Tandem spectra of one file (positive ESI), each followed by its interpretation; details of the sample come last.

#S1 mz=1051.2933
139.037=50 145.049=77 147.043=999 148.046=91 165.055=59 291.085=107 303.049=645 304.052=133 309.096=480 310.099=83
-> C47H55O27+; most likely C47H54O27 as [M+H]+. No structure assigned. (p = 0.97). RT 4.4 min.
Assigned peaks: 309.096 C15H17O7+; 303.049 C15H11O7+; 291.085 C15H15O6+; 165.055 C9H9O3+; 147.043 C9H7O2+; 145.049 C6H9O4+; 139.037 C7H7O3+
Ranked candidates for C47H54O27 [M+H]+: 0.11 Camelliquercetiside A, CC1OC(OCC2OC(Oc3c(-c4ccc(O)c(O)c4)oc4cc(O)cc(O)c4c3=O)C(OC(=O)C=Cc3ccc(O)cc3)C(OC3OCC(O)C(O)C3O)C2O)C(O)C(OC2OC(CO)C(O)C(O)C2O)C1O; 0.89 something else

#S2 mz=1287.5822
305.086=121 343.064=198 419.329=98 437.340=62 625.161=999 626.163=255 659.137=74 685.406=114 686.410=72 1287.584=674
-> Tentative composition C63H92NaO26+. Another ion of the same compound would help confirm this. Much of the strong signal is not assigned to this ion. RT 6.1 min.

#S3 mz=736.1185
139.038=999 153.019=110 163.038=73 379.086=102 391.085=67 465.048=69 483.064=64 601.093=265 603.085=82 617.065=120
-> Ranked ion formulas (unconfirmed): C27H30NO23+ 0.10. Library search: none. RT 4.6 min.

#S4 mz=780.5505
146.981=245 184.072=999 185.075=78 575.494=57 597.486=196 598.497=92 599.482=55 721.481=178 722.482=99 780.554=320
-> Tentative composition C42H80NNaO8P+. (p = 0.62). RT 10.6 min.
Assigned peaks: 780.554 C42H80NNaO8P+ precursor; 721.481 C39H71NaO8P+; 146.981 C2H5NaO4P+

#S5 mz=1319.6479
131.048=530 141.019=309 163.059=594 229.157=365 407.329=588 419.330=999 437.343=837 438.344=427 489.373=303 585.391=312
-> Tentative composition C67H99O26+. Likely class: Prenol lipids. (p = 0.85). RT 6.6 min.
Assigned peaks: 419.330 C30H43O+; 407.329 C29H43O+; 229.157 C16H21O+; 163.059 C6H11O5+; 141.019 C6H5O4+; 131.048 C9H7O+

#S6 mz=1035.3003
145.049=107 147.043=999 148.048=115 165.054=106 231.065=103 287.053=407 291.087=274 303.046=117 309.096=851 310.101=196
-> Tentatively CC1OC(OCC2OC(Oc3c(-c4ccc(O)cc4)oc4cc(O)cc(O)c4c3=O)C(OC(=O)C=Cc3ccc(O)cc3)C(OC3OCC(O)C(O)C3O)C2O)C(O)C(OC2OC(CO)C(O)C(O)C2O)C1O or a related isomer (C47H54O26, [M+H]+). (p = 0.53). RT 4.4 min.
Assigned peaks: 309.096 C15H17O7+; 303.046 C15H11O7+; 291.087 C15H15O6+; 287.053 C15H11O6+; 231.065 C13H11O4+; 165.054 C9H9O3+; 147.043 C9H7O2+; 145.049 C6H9O4+
Ranked candidates for C47H54O26 [M+H]+: 0.40 CC1OC(OCC2OC(Oc3c(-c4ccc(O)cc4)oc4cc(O)cc(O)c4c3=O)C(OC(=O)C=Cc3ccc(O)cc3)C(OC3OCC(O)C(O)C3O)C2O)C(O)C(OC2OC(CO)C(O)C(O)C2O)C1O; 0.04 CC1OC(OCC2OC(Oc3c(-c4ccc(O)cc4)oc4cc(O)cc(O)c4c3=O)C(OC(=O)C=Cc3ccc(O)cc3)C(OC3OC(CO)C(O)C(O)C3O)C2O)C(O)C(OC2OCC(O)C(O)C2O)C1O (in silico); 0.56 something else

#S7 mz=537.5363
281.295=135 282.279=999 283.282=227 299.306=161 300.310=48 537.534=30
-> Tentatively N-[2-(hexadecanoylamino)ethyl]hexadecanamide, CCCCCCCCCCCCCCCC(=O)NCCNC(=O)CCCCCCCCCCCCCCC or a related isomer (C34H68N2O2, [M+H]+). (p = 0.68). RT 12.0 min.
Assigned peaks: 537.534 C34H69N2O2+ precursor; 299.306 C18H39N2O+; 282.279 C18H36NO+; 281.295 C18H37N2+
Ranked candidates for C34H68N2O2 [M+H]+: 0.68 N-[2-(hexadecanoylamino)ethyl]hexadecanamide, CCCCCCCCCCCCCCCC(=O)NCCNC(=O)CCCCCCCCCCCCCCC; 0.32 something else

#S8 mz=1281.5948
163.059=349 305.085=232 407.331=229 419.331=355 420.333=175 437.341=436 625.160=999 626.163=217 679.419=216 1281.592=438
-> C61H94NaO27+; most likely C61H94O27 as [M+Na]+. No structure assigned. This scan alone may not settle the call. (p = 0.75). RT 6.0 min.
Assigned peaks: 1281.592 C61H94NaO27+ precursor; 419.331 C30H43O+; 407.331 C29H43O+; 163.059 C6H11O5+
Ranked candidates for C61H94O27 [M+Na]+: 0.20 CC=C(C)C(=O)OC1C(OC(C)=O)C2(CO)C(OC(C)=O)CC3(C)C(=CCC4C5(C)CCC(OC6OC(C(=O)O)C(O)C(OC7OCC(O)C(O)C7OC7OCC(O)C(O)C7O)C6OC6OC(CO)C(O)C(O)C6O)C(C)(C)C5CCC43C)C2CC1(C)C; 0.80 something else

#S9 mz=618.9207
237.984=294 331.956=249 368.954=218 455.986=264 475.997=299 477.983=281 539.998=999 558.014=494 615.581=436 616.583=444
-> Reads as inorganic or metal-containing ion. This scan alone may not settle the call. (p = 0.77). RT 12.3 min.

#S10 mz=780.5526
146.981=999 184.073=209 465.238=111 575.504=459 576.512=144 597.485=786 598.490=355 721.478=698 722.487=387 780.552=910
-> A weak lead: PC 34:2, C42H80NO8P, [M+Na]+. (p = 0.52). RT 10.0 min.
Assigned peaks: 780.552 C42H80NNaO8P+ precursor; 721.478 C39H71NaO8P+; 465.238 C23H39NaO6P+; 146.981 C2H5NaO4P+

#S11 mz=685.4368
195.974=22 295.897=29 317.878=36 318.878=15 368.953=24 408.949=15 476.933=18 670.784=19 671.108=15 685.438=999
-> Composition C42H63NaO4P+; not identified further. Another ion of the same compound would help confirm this. RT 11.8 min.

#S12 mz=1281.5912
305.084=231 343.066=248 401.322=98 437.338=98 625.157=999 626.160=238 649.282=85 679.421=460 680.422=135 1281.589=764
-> Tentative composition C61H94NaO27+. Much of the strong signal is not assigned to this ion. RT 5.9 min.

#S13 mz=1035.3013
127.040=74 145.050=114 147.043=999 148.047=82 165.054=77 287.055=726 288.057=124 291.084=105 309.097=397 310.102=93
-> Tentatively CC1OC(OCC2OC(Oc3c(-c4ccc(O)cc4)oc4cc(O)cc(O)c4c3=O)C(OC(=O)C=Cc3ccc(O)cc3)C(OC3OCC(O)C(O)C3O)C2O)C(O)C(OC2OC(CO)C(O)C(O)C2O)C1O or a related isomer (C47H54O26, [M+H]+). (p = 0.53). RT 4.5 min.
Assigned peaks: 309.097 C15H17O7+; 291.084 C15H15O6+; 287.055 C15H11O6+; 165.054 C9H9O3+; 147.043 C9H7O2+; 145.050 C6H9O4+
Ranked candidates for C47H54O26 [M+H]+: 0.40 CC1OC(OCC2OC(Oc3c(-c4ccc(O)cc4)oc4cc(O)cc(O)c4c3=O)C(OC(=O)C=Cc3ccc(O)cc3)C(OC3OCC(O)C(O)C3O)C2O)C(O)C(OC2OC(CO)C(O)C(O)C2O)C1O; 0.04 CC1OC(OCC2OC(Oc3c(-c4ccc(O)cc4)oc4cc(O)cc(O)c4c3=O)C(OC(=O)C=Cc3ccc(O)cc3)C(OC3OC(CO)C(O)C(O)C3O)C2O)C(O)C(OC2OCC(O)C(O)C2O)C1O (in silico); 0.56 something else

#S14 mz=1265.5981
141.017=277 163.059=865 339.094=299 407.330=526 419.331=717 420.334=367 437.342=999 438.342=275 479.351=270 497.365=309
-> Tentatively CC(=O)OC1C(OC(=O)C=Cc2ccccc2)C(C)(C)CC2C3=CCC4C5(C)CCC(OC6OC(C(=O)O)C(O)C(OC7OCC(O)C(O)C7OC7OCC(O)C(O)C7O)C6OC6OC(CO)C(O)C(O)C6O)C(C)(C)C5CCC4(C)C3(C)CC(O)C21CO or a related isomer (C63H92O26, [M+H]+). (p = 0.52). RT 6.1 min.
Assigned peaks: 497.365 C25H53O9+; 479.351 C32H47O3+; 419.331 C30H43O+; 407.330 C29H43O+; 163.059 C6H11O5+; 141.017 C6H5O4+

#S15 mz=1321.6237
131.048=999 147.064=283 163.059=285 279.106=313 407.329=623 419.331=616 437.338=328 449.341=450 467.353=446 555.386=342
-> Tentatively Assamsaponin J, CC(=O)OC1C(OC(=O)C=Cc2ccccc2)C2(CO)C(OC(C)=O)CC3(C)C(=CCC4C5(C)CCC(OC6OC(C(=O)O)C(O)C(OC7OCC(O)C(O)C7OC7OC(C)C(O)C(O)C7O)C6OC6OC(CO)C(O)C(O)C6O)C(C)(C)C5CCC43C)C2CC1(C)C or a related isomer (C66H96O27, [M+H]+). Likely class: Prenol lipids. (p = 0.51). RT 6.2 min.
Assigned peaks: 449.341 C31H45O2+; 437.338 C30H45O2+; 407.329 C29H43O+; 279.106 C11H19O8+; 163.059 C6H11O5+; 147.064 C6H11O4+; 131.048 C9H7O+
Ranked candidates for C66H96O27 [M+H]+: 0.35 Assamsaponin J, CC(=O)OC1C(OC(=O)C=Cc2ccccc2)C2(CO)C(OC(C)=O)CC3(C)C(=CCC4C5(C)CCC(OC6OC(C(=O)O)C(O)C(OC7OCC(O)C(O)C7OC7OC(C)C(O)C(O)C7O)C6OC6OC(CO)C(O)C(O)C6O)C(C)(C)C5CCC43C)C2CC1(C)C; 0.65 something else

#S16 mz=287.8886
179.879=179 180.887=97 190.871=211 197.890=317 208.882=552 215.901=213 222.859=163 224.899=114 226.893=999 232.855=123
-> Reads as inorganic or metal-containing ion. (p = 0.80). RT 13.4 min.

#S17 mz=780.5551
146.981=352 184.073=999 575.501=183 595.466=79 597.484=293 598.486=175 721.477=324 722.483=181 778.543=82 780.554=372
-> Tentative composition C42H80NNaO8P+. Likely class: Glycerophospholipids. (p = 0.62). RT 13.1 min.
Assigned peaks: 780.554 C42H80NNaO8P+ precursor; 721.477 C39H71NaO8P+; 146.981 C2H5NaO4P+

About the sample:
Source given for the study: food metagenome
Acquired on: maXis
Study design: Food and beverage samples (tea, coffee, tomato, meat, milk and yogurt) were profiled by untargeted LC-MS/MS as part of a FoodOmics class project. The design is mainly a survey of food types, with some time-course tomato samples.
Material: Black tea
Method: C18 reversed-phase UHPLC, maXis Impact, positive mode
Extract: ethanol
Study: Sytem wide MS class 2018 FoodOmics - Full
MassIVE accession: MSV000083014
